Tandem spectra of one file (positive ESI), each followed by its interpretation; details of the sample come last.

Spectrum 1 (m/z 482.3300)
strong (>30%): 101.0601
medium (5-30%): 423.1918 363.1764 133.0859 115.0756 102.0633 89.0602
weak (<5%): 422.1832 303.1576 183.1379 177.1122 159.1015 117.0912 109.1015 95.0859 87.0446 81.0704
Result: Tentative formulas, best first: C27H48NO4S+, score 0.46. Small ions: 89.0602 C4H9O2+. Elutes at 4.5 min.

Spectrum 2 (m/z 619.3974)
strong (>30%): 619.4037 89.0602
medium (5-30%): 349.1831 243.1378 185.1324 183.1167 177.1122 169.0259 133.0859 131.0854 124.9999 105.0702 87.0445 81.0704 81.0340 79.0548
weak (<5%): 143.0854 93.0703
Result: Small ions: 143.0854 C11H11+, 131.0854 C10H11+, 105.0702 C8H9+, 93.0703 C7H9+, 89.0602 C4H9O2+, 87.0445 C4H7O2+, 81.0704 C6H9+, 79.0548 C6H7+. Often a marker: 89.0602 (polyethylene glycol unit); isomers are possible. Elutes at 4.6 min.

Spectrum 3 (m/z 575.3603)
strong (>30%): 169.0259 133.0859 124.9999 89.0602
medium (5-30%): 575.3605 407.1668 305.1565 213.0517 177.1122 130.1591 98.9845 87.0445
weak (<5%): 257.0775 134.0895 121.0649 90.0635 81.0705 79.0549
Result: Small ions: 130.1591 C8H20N+, 89.0602 C4H9O2+, 87.0445 C4H7O2+. Often a marker: 89.0602 (polyethylene glycol unit); isomers are possible. Elutes at 4.6 min.

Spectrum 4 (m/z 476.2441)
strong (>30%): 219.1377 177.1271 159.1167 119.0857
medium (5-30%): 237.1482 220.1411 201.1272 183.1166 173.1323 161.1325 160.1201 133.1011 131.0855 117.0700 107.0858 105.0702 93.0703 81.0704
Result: Tentative formulas, best first: C29H34NO5+, score 0.55. Assuming C29H34NO5+: peaks explained: 237.1482 C14H21O3+, 219.1377 C14H19O2+, 201.1272 C14H17O+, 183.1166 C14H15+, 177.1271 C12H17O+, 173.1323 C13H17+, 161.1325 C12H17+, 159.1167 C12H15+, 131.0855 C10H11+, 119.0857 C9H11+, 117.0700 C9H9+, 107.0858 C8H11+, 105.0702 C8H9+, 93.0703 C7H9+, 81.0704 C6H9+. Elutes at 4.7 min.

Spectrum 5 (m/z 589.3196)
strong (>30%): 401.2166 [C20H33O8+] 383.2058 [C20H31O7+] 227.1275 [C12H19O4+] 213.1118 [C11H17O4+] 189.1119 [C9H17O4+] 125.0961 [C8H13O+] 97.1015 [C7H13+] 83.0860 [C6H11+]
medium (5-30%): 571.3101 [C29H47O11+ (H2O lost)] 553.3000 [C29H45O10+ (2 H2O lost)] 415.2319 [C21H35O8+] 397.2216 [C21H33O7+] 228.1310 175.0964 [C8H15O4+] 153.0909 [C9H13O2+] 139.0752 [C8H11O2+] 111.0806 [C7H11O+] 89.0602 [C4H9O2+]
Result: Tentative composition C29H49O12+. Elutes at 4.7 min.

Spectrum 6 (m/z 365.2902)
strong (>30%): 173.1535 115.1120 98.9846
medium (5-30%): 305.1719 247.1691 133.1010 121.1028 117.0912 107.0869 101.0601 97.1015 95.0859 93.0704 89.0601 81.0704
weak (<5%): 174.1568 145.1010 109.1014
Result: Tentative composition C19H41O6+. Elutes at 4.8 min.

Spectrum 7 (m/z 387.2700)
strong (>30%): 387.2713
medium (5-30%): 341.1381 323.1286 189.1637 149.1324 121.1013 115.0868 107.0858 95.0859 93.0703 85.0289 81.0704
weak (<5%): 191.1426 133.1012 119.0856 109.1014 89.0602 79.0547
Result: Small ions: 149.1324 C11H17+, 121.1013 C9H13+, 119.0856 C9H11+, 115.0868 C5H11N2O+, 109.1014 C8H13+, 107.0858 C8H11+, 95.0859 C7H11+, 93.0703 C7H9+, 89.0602 C4H9O2+, 85.0289 C4H5O2+, 81.0704 C6H9+, 79.0547 C6H7+. Often a marker: 89.0602 (polyethylene glycol unit); isomers are possible. Elutes at 4.8 min.

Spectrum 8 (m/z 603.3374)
strong (>30%): 415.2320 [C21H35O8+] 397.2216 [C21H33O7+] 227.1274 [C12H19O4+] 189.1119 [C9H17O4+] 125.0961 [C8H13O+] 97.1015 [C7H13+]
medium (5-30%): 585.3264 [C30H49O11+ (H2O lost)] 567.3154 [C30H47O10+ (2 H2O lost)] 416.2353 398.2247 379.2108 [C21H31O6+] 245.1373 [C12H21O5+] 228.1308 171.1013 [C9H15O3+] 153.0908 [C9H13O2+] 107.0858 [C8H11+] 89.0601 [C4H9O2+] 83.0860 [C6H11+]
Result: Tentative composition C30H51O12+. Elutes at 4.9 min.

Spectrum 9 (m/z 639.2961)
strong (>30%): 639.2969 [C30H48NaO13+ precursor] 579.2766 [C28H44NaO11+ (C2H4O2 lost)] 519.2557 [C26H40NaO9+] 199.1479 [C15H19+] 133.0860 89.0602 [C4H9O2+]
medium (5-30%): 581.2552 [C27H42NaO12+ (C3H6O lost)] 580.2802 459.2347 [C24H36NaO7+] 399.2135 [C22H32NaO5+] 323.2575 157.1009 [C12H13+] 131.0855 [C10H11+] 105.0701 [C8H9+] 95.0859 [C7H11+] 93.0703 [C7H9+] 91.0546 [C7H7+] 87.0445 [C4H7O2+]
Result: Likely formula C30H48O13 ([M+Na]+, ion C30H48NaO13+). This ion alone may not settle the call. Elutes at 4.9 min.

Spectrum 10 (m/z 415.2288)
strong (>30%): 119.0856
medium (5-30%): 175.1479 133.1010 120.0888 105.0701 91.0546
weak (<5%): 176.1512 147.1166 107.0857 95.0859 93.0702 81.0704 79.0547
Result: Small ions: 119.0856 C9H11+, 105.0701 C8H9+, 91.0546 C7H7+. Elutes at 4.9 min.

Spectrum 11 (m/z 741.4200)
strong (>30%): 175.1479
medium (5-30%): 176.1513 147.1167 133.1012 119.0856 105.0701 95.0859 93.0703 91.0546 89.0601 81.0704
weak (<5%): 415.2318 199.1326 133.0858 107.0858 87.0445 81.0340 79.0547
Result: Tentative formulas, best first: C42H61O11+, score 0.33. Small ions: 147.1167 C11H15+, 119.0856 C9H11+, 105.0701 C8H9+, 95.0859 C7H11+, 93.0703 C7H9+, 91.0546 C7H7+, 89.0601 C4H9O2+, 81.0704 C6H9+. Elutes at 5.0 min.

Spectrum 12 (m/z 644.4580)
strong (>30%): 117.0911 [C6H13O2+] 87.0445 [C4H7O2+]
medium (5-30%): 285.1845 [C19H25O2+] 225.1635 [C17H21+] 183.1167 [C14H15+] 175.1327 [C9H19O3+] 169.1010 [C13H13+] 145.1011 [C11H13+] 133.0859 131.0855 [C10H11+] 129.0699 [C10H9+] 119.0856 [C9H11+] 105.0701 [C8H9+] 95.0859 [C7H11+] 93.0703 [C7H9+] 91.0546 [C7H7+] 89.0601 [C4H9O2+] 81.0704 [C6H9+]
Result: Tentative composition C31H66NO12+. The call may need more than this one scan. Elutes at 5.0 min.

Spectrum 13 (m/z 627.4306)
strong (>30%): 87.0445
medium (5-30%): 197.1897 177.1120 175.1328 133.0859 117.0912 115.0756 89.0601
weak (<5%): 447.3463 185.1166 131.0856 121.0650 113.0598 107.0858 95.0860 88.0478 81.0704 79.0547
Result: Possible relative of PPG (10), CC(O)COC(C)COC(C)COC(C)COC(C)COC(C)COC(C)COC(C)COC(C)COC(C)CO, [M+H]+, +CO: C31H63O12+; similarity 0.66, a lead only. Tentative formulas, best first: C31H63O12+, score 0.32. Small ions: 89.0601 C4H9O2+, 87.0445 C4H7O2+. Often a marker: 89.0601 (polyethylene glycol unit); isomers are possible. Elutes at 5.0 min.

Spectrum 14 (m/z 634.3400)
strong (>30%): 437.2532 [C24H37O7+] 317.2110 [C20H29O3+] 257.1897 [C18H25O+] 199.1480 [C15H19+] 133.0860 95.0496 [C6H7O+] 89.0602 [C4H9O2+] 87.0446 [C4H7O2+]
medium (5-30%): 377.2318 [C22H33O5+] 258.1931 239.1791 [C18H23+] 215.1793 [C16H23+] 159.1167 [C12H15+] 145.1011 [C11H13+] 135.0206 131.0855 [C10H11+] 95.0859 [C7H11+] 93.0703 [C7H9+]
Result: Likely formula C30H48O13 ([M+NH4]+, ion C30H52NO13+). A better scan would help confirm this. Elutes at 5.1 min.

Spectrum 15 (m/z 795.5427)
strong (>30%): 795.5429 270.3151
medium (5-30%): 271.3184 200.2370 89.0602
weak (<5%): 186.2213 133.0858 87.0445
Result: Tentative composition C39H80NaO14+. This ion alone may not settle the call. Some main peaks are unassigned, so the spectrum may be mixed. Elutes at 5.1 min.

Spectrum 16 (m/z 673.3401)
strong (>30%): 313.2155 [C21H29O2+] 253.1947 [C19H25+] 197.1323 [C15H17+] 183.1167 [C14H15+] 171.1166 [C13H15+] 169.1010 [C13H13+] 157.1010 [C12H13+] 145.1011 [C11H13+] 143.0854 [C11H11+] 133.0859 131.0854 [C10H11+] 129.0699 [C10H9+] 105.0701 [C8H9+] 95.0859 [C7H11+] 93.0703 [C7H9+] 91.0546 [C7H7+] 89.0602 [C4H9O2+] 87.0445 [C4H7O2+]
Result: Likely formula C33H52O14 ([M+H]+, ion C33H53O14+). Elutes at 5.1 min.

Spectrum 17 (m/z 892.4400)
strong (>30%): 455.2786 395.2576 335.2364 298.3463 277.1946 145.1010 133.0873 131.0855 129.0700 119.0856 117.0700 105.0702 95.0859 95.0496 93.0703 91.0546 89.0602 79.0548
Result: Small ions: 145.1010 C11H13+, 131.0855 C10H11+, 129.0700 C10H9+, 119.0856 C9H11+, 117.0700 C9H9+, 105.0702 C8H9+, 95.0859 C7H11+, 93.0703 C7H9+, 91.0546 C7H7+, 89.0602 C4H9O2+, 79.0548 C6H7+. Often a marker: 91.0546 (benzyl or tropylium), 89.0602 (polyethylene glycol unit); isomers are possible. Elutes at 5.1 min.

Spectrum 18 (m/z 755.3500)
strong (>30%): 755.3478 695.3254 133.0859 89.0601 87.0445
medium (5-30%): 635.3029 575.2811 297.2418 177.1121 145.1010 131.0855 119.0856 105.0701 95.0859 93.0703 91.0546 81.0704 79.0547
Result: Small ions: 145.1010 C11H13+, 131.0855 C10H11+, 119.0856 C9H11+, 105.0701 C8H9+, 95.0859 C7H11+, 93.0703 C7H9+, 91.0546 C7H7+, 89.0601 C4H9O2+, 87.0445 C4H7O2+, 81.0704 C6H9+, 79.0547 C6H7+. Often a marker: 91.0546 (benzyl or tropylium), 89.0601 (polyethylene glycol unit); isomers are possible. Elutes at 5.1 min.

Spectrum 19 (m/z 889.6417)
strong (>30%): 309.2782 [C20H37O2+] 175.1328 [C9H19O3+] 117.0912 [C6H13O2+] 89.0602 [C4H9O2+]
medium (5-30%): 447.3463 [C28H47O4+] 233.1743 [C12H25O4+] 177.1120 145.1010 [C11H13+] 133.0859 118.0944 115.0755 [C6H11O2+] 105.0701 [C8H9+] 99.0808 [C6H11O+] 95.0859 [C7H11+] 93.0703 [C7H9+] 91.0546 [C7H7+] 87.0445 [C4H7O2+] 81.0704 [C6H9+]
Result: Tentative composition C45H93O16+. This ion alone may not settle the call. Elutes at 5.3 min.

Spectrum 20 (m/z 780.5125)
strong (>30%): 133.0859 103.0393 [C4H7O3+] 89.0601 [C4H9O2+] 87.0445 [C4H7O2+]
medium (5-30%): 780.5120 [C39H74NO14+ precursor] 291.2313 [C19H31O2+] 247.2053 [C17H27O+] 177.1122 175.0967 [C8H15O4+] 165.0908 [C10H13O2+] 149.0959 [C10H13O+] 147.0805 [C10H11O+] 147.0653 [C6H11O4+] 131.0703 [C6H11O3+] 121.0649 [C8H9O+] 93.0703 [C7H9+] 91.0546 [C7H7+] 85.1017 [C6H13+]
Result: Tentatively CCCCCCCCCc1ccc(OCCOCCOCCOCCOCCOCCOCCOCCOCCOCCOCCOCC(=O)O)cc1 or a related isomer (C39H70O14, [M+NH4]+). Elutes at 5.4 min.
Candidates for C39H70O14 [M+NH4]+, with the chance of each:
  CCCCCCCCCc1ccc(OCCOCCOCCOCCOCCOCCOCCOCCOCCOCCOCCOCC(=O)O)cc1 (43%)
  CCC(C)CCC(CC)c1ccc(OCCOCCOCCOCCOCCOCCOCCOCCOCCOCCOCCOCC(=O)O)cc1 (6%)
  not listed (51%)

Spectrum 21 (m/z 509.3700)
strong (>30%): 241.2159 [C15H29O2+] 173.1535 [C10H21O2+] 133.0860 117.0912 [C6H13O2+] 115.1119 [C7H15O+] 103.0393 [C4H7O3+] 89.0602 [C4H9O2+] 87.0446 [C4H7O2+]
medium (5-30%): 255.2316 [C16H31O2+] 131.0704 [C6H11O3+] 125.0962 [C8H13O+] 107.0858 [C8H11+] 103.0757 [C5H11O2+] 97.1016 [C7H13+] 95.0859 [C7H11+] 85.1017 [C6H13+] 83.0860 [C6H11+] 81.0704 [C6H9+]
Result: Tentative composition C26H53O9+. This ion alone may not settle the call. Elutes at 5.5 min.

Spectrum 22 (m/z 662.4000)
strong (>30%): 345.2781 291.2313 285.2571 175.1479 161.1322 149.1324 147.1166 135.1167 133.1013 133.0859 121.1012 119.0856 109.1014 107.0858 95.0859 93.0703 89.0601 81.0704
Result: Tentative formulas, best first: C29H60NO15+, score 0.15. Small ions: 161.1322 C12H17+, 149.1324 C11H17+, 147.1166 C11H15+, 135.1167 C10H15+, 121.1012 C9H13+, 119.0856 C9H11+, 109.1014 C8H13+, 107.0858 C8H11+, 95.0859 C7H11+, 93.0703 C7H9+, 89.0601 C4H9O2+, 81.0704 C6H9+. Often a marker: 89.0601 (polyethylene glycol unit); isomers are possible. Elutes at 5.5 min.

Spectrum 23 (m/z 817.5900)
strong (>30%): 255.2315 [C16H31O2+] 133.0859 89.0602 [C4H9O2+] 87.0446 [C4H7O2+]
medium (5-30%): 256.2349 193.0494 [C10H9O4+] 177.1120 131.0703 [C6H11O3+] 117.0912 [C6H13O2+] 85.1017 [C6H13+]
weak (<5%): 337.2888 [C25H37+] 131.0854 97.1016 95.0860 [C7H11+] 93.0703 91.0547 90.0635 81.0704 [C6H9+]
Result: Tentative composition C41H85O15+. Elutes at 5.6 min.
Candidates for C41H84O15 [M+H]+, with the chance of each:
  CCCCCCCCCCCCCOCCOCCOCCOCCOCCOCCOCCOCCOCCOCCOCCOCCOCCOCCO (43%)
  not listed (57%)

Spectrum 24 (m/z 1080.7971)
strong (>30%): 175.1327 [C9H19O3+] 117.0912 [C6H13O2+]
medium (5-30%): 447.3465 [C28H47O4+] 233.1745 [C12H25O4+] 118.0945 115.0756 [C6H11O2+] 99.0808 [C6H11O+] 87.0445 [C4H7O2+]
weak (<5%): 291.2156 176.1360 157.1222 133.0860 101.0964 [C6H13O+] 97.0652 89.0602 81.0703
Result: [M+NH4]+ of C54H110O19; best candidate, uncertain: CC(O)COC(C)COC(C)COC(C)COC(C)COC(C)COC(C)COC(C)COC(C)COC(C)COC(C)COC(C)COC(C)COC(C)COC(C)COC(C)COC(C)COC(C)CO. Class: Organooxygen compounds. Elutes at 5.6 min.
Candidates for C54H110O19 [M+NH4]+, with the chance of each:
  CC(O)COC(C)COC(C)COC(C)COC(C)COC(C)COC(C)COC(C)COC(C)COC(C)COC(C)COC(C)COC(C)COC(C)COC(C)COC(C)COC(C)COC(C)CO (63%)
  not listed (37%)

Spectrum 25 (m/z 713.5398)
strong (>30%): 173.1535 [C10H21O2+] 117.0912 [C6H13O2+] 115.1119 [C7H15O+]
medium (5-30%): 231.1952 [C13H27O3+] 175.1327 [C9H19O3+] 174.1569 116.1153 115.0756 [C6H11O2+] 101.0964 [C6H13O+]
weak (<5%): 447.3450 233.1741 159.1373 118.0945 99.0809 97.1016 [C7H13+] 89.0602 87.0444
Result: Tentative composition C37H77O12+. This ion alone may not settle the call. Elutes at 5.6 min.

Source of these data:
Sample origin: Homo sapiens
Instrument: Q Exactive
Preparation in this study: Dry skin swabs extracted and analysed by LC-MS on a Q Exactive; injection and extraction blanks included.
Time: 2 days since placement
Material: skin swab, left hip (dry swab)
Clinical group: pre rupture
Data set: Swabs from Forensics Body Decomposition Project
